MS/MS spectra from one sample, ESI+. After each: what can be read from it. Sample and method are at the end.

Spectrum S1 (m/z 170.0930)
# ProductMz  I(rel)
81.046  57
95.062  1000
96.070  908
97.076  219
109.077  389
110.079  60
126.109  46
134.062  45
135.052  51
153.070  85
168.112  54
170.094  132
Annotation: The ion is C7H12N3O2+. This scan alone may not settle the call. Confidence 0.90. tR 0.3 min.
Peak assignments: 170.094 C7H12N3O2+ precursor; 109.077 C6H9N2+ loss of CH3NO2; 97.076 C5H9N2+ loss of C2H3NO2; 95.062 C5H7N2+ loss of C2H5NO2; 81.046 C4H5N2+ loss of C3H7NO2

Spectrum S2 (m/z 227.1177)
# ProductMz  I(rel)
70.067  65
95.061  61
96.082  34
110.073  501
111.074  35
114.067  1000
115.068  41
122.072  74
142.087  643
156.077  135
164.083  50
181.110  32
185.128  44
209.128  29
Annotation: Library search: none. No formula scored well. Small ions: 95.061 C5H7N2+. tR 0.3 min.

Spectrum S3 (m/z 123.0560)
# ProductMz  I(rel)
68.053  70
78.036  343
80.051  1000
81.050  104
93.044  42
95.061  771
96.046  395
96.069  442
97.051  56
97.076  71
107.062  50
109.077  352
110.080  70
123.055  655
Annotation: The ion is C6H7N2O+. This scan alone may not settle the call. Some main peaks are unassigned, so the spectrum may be mixed. tR 0.3 min.

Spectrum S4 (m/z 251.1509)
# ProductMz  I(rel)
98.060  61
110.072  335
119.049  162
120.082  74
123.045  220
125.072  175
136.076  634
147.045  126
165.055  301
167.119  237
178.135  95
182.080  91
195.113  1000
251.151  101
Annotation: Likely formula C12H18N4O2 ([M+H]+, ion C12H19N4O2+). Confidence 0.83. tR 0.4 min.
Possible structures (probability): Cyclo(histidyl-leucyl), CC(C)CC1NC(=O)C(Cc2cnc[nH]2)NC1=O as [M+H]+ 48%; Histidinyl-Leucine, CC(C)CC(NC(=O)C(N)Cc1c[nH]cn1)C(=O)O as [M+H-H2O]+ 3%; something else 49%
Peak assignments: 251.151 C12H19N4O2+ precursor; 178.135 C10H16N3+ loss of C2H3NO2; 167.119 C9H15N2O+ loss of C3H4N2O; 165.055 C7H7N3O2+•; 147.045 C9H7O2+ loss of C3H12N4; 136.076 C8H10NO+ loss of C4H9N3O; 125.072 C6H9N2O+ loss of C6H10N2O; 123.045 C7H7O2+ loss of C5H12N4; 120.082 C8H10N+ loss of C4H9N3O2; 119.049 C8H7O+ loss of C4H12N4O; 110.072 C5H8N3+ loss of C7H11NO2; 98.060 C5H8NO+ loss of C7H11N3O

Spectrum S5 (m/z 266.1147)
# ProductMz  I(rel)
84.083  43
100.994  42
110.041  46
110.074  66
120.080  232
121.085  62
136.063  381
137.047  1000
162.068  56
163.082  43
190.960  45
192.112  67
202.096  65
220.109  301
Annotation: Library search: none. No formula scored well. Small ions: 136.063 C5H6N5+. Commonly read as 136.063 (protonated adenine), though other structures fit. tR 0.5 min.

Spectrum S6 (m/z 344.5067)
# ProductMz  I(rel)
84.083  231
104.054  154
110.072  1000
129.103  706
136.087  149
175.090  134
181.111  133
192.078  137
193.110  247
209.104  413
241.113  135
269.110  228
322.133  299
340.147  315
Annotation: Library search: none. No formula scored well. Small ions: 129.103 C6H13N2O+, 110.072 C5H8N3+. Commonly read as 110.072 (histidine immonium), though other structures fit. tR 2.9 min.

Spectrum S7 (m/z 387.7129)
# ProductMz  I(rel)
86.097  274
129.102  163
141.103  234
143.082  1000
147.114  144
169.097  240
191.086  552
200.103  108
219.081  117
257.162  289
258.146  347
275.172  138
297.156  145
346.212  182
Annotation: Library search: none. No formula scored well. Small ions: 147.114 C6H15N2O2+, 143.082 C6H11N2O2+, 141.103 C7H13N2O+, 86.097 C5H12N+. Commonly read as 86.097 (leucine or isoleucine immonium), though other structures fit. tR 2.9 min.

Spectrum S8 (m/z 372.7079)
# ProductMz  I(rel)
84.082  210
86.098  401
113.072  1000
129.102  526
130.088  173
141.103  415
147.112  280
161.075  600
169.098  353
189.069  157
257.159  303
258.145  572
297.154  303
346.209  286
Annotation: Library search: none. No formula scored well. Small ions: 130.088 C6H12NO2+, 113.072 C5H9N2O+, 86.098 C5H12N+. Commonly read as 86.098 (leucine or isoleucine immonium), though other structures fit. tR 3.0 min.

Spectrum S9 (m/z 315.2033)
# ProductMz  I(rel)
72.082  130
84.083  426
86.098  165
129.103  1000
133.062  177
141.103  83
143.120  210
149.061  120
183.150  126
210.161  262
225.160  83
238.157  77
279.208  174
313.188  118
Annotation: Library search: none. No formula scored well. Small ions: 143.120 C7H15N2O+, 129.103 C6H13N2O+, 86.098 C5H12N+. Commonly read as 86.098 (leucine or isoleucine immonium), though other structures fit. tR 3.0 min.

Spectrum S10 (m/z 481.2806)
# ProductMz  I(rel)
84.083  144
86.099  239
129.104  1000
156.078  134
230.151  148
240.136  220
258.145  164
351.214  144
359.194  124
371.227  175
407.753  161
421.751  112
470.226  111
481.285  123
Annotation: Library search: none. No formula scored well. Small ions: 156.078 C6H10N3O2+, 129.104 C6H13N2O+. tR 3.2 min.

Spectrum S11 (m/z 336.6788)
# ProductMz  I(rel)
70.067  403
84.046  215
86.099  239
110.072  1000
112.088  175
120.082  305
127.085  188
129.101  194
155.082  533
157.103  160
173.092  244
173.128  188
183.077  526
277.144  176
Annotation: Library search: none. No formula scored well. Small ions: 120.082 C8H10N+, 110.072 C5H8N3+. Commonly read as 120.082 (phenylalanine immonium), 110.072 (histidine immonium), though other structures fit. tR 3.4 min.

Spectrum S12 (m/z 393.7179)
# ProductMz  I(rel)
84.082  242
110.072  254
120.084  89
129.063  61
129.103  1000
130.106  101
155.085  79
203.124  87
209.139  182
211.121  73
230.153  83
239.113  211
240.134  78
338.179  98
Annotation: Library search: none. No formula scored well. Small ions: 129.103 C6H13N2O+, 110.072 C5H8N3+. Commonly read as 110.072 (histidine immonium), though other structures fit. tR 3.4 min.

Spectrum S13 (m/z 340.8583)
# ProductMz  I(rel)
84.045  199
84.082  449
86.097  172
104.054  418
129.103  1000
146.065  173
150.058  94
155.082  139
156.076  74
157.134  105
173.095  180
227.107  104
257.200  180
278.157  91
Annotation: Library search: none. No formula scored well. Small ions: 129.103 C6H13N2O+, 86.097 C5H12N+, 84.082 C5H10N+, 84.045 C4H6NO+. Commonly read as 86.097 (leucine or isoleucine immonium), 84.082 (lysine or pipecolate immonium), 84.045 (glutamate or glutamine fragment), though other structures fit. tR 3.5 min.

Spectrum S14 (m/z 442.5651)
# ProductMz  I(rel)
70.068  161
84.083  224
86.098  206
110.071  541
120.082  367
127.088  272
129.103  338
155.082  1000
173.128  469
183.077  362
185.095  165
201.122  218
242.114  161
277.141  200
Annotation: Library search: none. No formula scored well. Small ions: 155.082 C7H11N2O2+, 129.103 C6H13N2O+, 127.088 C6H11N2O+, 120.082 C8H10N+. Commonly read as 120.082 (phenylalanine immonium), though other structures fit. tR 3.5 min.

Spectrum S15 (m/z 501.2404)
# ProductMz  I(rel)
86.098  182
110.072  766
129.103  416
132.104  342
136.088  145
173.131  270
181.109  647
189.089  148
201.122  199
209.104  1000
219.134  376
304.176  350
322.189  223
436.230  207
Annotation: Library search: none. No formula scored well. Small ions: 136.088 C7H10N3+, 132.104 C6H14NO2+, 129.103 C6H13N2O+, 110.072 C5H8N3+. Commonly read as 110.072 (histidine immonium), though other structures fit. tR 3.6 min.

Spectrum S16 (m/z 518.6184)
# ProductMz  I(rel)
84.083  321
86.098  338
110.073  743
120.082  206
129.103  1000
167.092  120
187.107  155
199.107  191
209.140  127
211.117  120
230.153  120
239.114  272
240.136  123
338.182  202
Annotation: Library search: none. No formula scored well. Small ions: 129.103 C6H13N2O+, 86.098 C5H12N+. Commonly read as 86.098 (leucine or isoleucine immonium), though other structures fit. tR 3.7 min.

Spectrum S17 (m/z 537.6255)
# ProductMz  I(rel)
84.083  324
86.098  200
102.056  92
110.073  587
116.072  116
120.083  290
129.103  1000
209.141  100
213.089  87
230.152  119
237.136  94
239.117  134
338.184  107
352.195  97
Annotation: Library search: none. No formula scored well. Small ions: 116.072 C5H10NO2+, 110.073 C5H8N3+, 102.056 C4H8NO2+, 86.098 C5H12N+. Commonly read as 110.073 (histidine immonium), 86.098 (leucine or isoleucine immonium), though other structures fit. tR 3.7 min.

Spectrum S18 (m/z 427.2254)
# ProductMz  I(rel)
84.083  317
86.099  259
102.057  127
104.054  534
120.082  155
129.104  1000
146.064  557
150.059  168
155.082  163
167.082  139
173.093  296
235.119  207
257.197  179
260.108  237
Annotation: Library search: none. No formula scored well. Small ions: 129.104 C6H13N2O+, 120.082 C8H10N+. Commonly read as 120.082 (phenylalanine immonium), though other structures fit. tR 3.8 min.

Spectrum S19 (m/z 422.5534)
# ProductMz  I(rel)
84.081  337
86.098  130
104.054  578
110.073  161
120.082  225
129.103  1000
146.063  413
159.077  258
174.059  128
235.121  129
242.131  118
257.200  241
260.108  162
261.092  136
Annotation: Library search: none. No formula scored well. Small ions: 159.077 C6H11N2O3+, 129.103 C6H13N2O+, 120.082 C8H10N+, 84.081 C5H10N+. Commonly read as 120.082 (phenylalanine immonium), 84.081 (lysine or pipecolate immonium), though other structures fit. tR 3.8 min.

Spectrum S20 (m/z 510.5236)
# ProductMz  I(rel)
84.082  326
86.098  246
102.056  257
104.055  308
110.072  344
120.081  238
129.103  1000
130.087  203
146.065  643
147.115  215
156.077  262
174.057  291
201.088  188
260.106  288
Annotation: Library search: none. No formula scored well. Small ions: 130.087 C6H12NO2+, 120.081 C8H10N+, 110.072 C5H8N3+, 102.056 C4H8NO2+, 86.098 C5H12N+. Commonly read as 120.081 (phenylalanine immonium), 110.072 (histidine immonium), 86.098 (leucine or isoleucine immonium), though other structures fit. tR 3.9 min.

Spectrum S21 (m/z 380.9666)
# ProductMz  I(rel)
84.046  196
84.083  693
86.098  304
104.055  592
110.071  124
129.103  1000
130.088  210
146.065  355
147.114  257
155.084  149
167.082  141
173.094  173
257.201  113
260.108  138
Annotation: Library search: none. No formula scored well. Small ions: 173.094 C7H13N2O3+, 147.114 C6H15N2O2+, 130.088 C6H12NO2+, 129.103 C6H13N2O+. tR 3.9 min.

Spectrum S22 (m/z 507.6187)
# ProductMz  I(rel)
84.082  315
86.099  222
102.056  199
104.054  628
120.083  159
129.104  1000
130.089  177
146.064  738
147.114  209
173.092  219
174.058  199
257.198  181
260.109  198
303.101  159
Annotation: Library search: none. No formula scored well. Small ions: 147.114 C6H15N2O2+, 129.104 C6H13N2O+, 102.056 C4H8NO2+, 84.082 C5H10N+. Commonly read as 84.082 (lysine or pipecolate immonium), though other structures fit. tR 3.9 min.

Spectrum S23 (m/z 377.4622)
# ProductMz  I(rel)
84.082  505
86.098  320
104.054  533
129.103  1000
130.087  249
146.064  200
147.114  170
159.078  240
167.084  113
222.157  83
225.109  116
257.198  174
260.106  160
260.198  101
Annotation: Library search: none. No formula scored well. Small ions: 159.078 C6H11N2O3+, 147.114 C6H15N2O2+, 130.087 C6H12NO2+, 129.103 C6H13N2O+. tR 3.9 min.

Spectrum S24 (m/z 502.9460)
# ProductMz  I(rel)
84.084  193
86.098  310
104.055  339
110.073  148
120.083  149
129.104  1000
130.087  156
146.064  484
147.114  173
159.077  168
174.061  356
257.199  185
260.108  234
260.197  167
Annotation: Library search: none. No formula scored well. Small ions: 159.077 C6H11N2O3+, 147.114 C6H15N2O2+, 130.087 C6H12NO2+, 129.104 C6H13N2O+. tR 3.9 min.

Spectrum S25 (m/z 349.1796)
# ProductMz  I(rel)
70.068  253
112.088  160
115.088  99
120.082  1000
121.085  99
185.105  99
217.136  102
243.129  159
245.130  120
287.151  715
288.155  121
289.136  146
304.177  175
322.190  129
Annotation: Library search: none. No formula scored well. Small ions: 120.082 C8H10N+, 115.088 C5H11N2O+. Commonly read as 120.082 (phenylalanine immonium), though other structures fit. tR 4.0 min.

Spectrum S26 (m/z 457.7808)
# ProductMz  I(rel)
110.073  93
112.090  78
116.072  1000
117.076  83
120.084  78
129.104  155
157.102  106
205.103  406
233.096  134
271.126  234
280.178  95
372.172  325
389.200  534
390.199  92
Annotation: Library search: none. No formula scored well. Small ions: 157.102 C12H13+, 116.072 C5H10NO2+. tR 4.1 min.

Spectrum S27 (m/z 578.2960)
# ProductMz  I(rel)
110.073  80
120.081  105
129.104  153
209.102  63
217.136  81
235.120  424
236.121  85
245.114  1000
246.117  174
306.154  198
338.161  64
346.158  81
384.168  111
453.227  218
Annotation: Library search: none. No formula scored well. Small ions: 129.104 C6H13N2O+, 120.081 C8H10N+. tR 4.3 min.

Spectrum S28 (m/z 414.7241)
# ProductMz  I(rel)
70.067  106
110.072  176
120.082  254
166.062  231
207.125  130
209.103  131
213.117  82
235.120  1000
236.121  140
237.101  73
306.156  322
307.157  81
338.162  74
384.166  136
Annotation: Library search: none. No formula scored well. Small ions: 120.082 C8H10N+, 110.072 C5H8N3+. Commonly read as 120.082 (phenylalanine immonium), 110.072 (histidine immonium), though other structures fit. tR 4.5 min.

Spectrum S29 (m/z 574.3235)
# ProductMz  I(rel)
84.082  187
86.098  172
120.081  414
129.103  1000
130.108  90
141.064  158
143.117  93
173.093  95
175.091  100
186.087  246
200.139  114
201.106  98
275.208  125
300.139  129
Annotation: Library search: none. No formula scored well. Small ions: 173.093 C7H13N2O3+. tR 4.5 min.

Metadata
Source given for the study: food metagenome
Mass spectrometer: maXis
Extract: ethanol-water (19:1)
Setting: solid material, frozen
Material: Tuna_canned_water_pack
Method: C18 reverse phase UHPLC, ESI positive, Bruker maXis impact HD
Title: GFOP - Food - Beverage - Data set 1
